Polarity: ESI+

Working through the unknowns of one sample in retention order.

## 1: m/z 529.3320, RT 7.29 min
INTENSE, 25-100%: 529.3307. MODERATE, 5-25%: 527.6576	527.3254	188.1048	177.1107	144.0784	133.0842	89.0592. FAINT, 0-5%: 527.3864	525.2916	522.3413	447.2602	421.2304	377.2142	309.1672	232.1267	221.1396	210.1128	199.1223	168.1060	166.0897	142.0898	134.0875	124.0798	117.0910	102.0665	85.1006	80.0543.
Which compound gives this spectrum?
Low-mass fragments fit 117.0910 C6H13O2+, 89.0592 C4H9O2+, 85.1006 C6H13+.

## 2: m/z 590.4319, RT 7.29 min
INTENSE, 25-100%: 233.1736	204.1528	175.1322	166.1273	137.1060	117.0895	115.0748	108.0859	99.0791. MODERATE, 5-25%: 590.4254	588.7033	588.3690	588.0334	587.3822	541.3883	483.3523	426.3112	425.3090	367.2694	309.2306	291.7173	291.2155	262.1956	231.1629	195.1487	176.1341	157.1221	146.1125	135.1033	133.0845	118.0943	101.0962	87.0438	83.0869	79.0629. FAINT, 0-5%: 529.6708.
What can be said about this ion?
Low-mass fragments fit 157.1221 C9H17O2+, 101.0962 C6H13O+, 87.0438 C4H7O2+.

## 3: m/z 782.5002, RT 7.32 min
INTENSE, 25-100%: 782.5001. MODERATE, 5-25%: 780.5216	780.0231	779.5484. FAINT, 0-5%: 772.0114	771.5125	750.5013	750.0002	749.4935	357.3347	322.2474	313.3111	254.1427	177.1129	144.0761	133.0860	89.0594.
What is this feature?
Low-mass fragments fit 133.0860 C6H13O3+, 89.0594 C4H9O2+.

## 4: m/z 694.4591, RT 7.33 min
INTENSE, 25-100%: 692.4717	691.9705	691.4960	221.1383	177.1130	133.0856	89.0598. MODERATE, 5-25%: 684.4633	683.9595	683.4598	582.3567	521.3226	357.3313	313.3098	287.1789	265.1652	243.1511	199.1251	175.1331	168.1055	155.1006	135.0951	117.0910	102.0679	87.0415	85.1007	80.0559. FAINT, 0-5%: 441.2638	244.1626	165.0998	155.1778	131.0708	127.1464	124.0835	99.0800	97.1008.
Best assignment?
Low-mass fragments fit 133.0856 C6H13O3+, 117.0910 C6H13O2+, 89.0598 C4H9O2+, 85.1007 C6H13+.

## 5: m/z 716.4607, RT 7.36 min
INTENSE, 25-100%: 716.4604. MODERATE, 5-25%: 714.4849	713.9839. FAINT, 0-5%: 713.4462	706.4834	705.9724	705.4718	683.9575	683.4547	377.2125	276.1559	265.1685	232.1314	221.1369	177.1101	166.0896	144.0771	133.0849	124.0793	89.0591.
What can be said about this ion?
Tentative composition C34H70NO12S+. A better scan would help confirm this.

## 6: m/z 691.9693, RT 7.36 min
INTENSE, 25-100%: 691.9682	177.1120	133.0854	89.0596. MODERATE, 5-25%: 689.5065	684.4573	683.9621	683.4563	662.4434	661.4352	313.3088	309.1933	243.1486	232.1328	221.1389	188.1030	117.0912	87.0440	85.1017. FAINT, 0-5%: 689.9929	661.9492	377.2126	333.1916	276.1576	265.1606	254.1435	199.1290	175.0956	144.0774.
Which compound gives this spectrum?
Low-mass fragments fit 117.0912 C6H13O2+, 89.0596 C4H9O2+, 87.0440 C4H7O2+, 85.1017 C6H13+.

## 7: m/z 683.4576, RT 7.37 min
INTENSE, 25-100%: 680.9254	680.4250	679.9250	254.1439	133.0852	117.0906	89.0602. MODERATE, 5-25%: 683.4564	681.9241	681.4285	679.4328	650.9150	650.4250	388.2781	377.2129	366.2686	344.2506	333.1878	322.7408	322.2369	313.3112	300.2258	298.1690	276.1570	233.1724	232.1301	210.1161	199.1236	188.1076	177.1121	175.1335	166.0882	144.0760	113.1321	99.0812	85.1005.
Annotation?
Low-mass fragments fit 144.0760 C5H10N3O2+, 117.0906 C6H13O2+, 113.1321 C8H17+, 89.0602 C4H9O2+, 85.1005 C6H13+.

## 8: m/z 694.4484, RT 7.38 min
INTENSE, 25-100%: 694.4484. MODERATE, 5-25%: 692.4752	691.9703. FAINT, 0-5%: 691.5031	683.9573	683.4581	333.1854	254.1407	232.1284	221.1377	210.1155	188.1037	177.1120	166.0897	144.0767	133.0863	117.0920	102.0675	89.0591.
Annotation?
Low-mass fragments fit 144.0767 C5H10N3O2+, 133.0863 C6H13O3+, 89.0591 C4H9O2+.
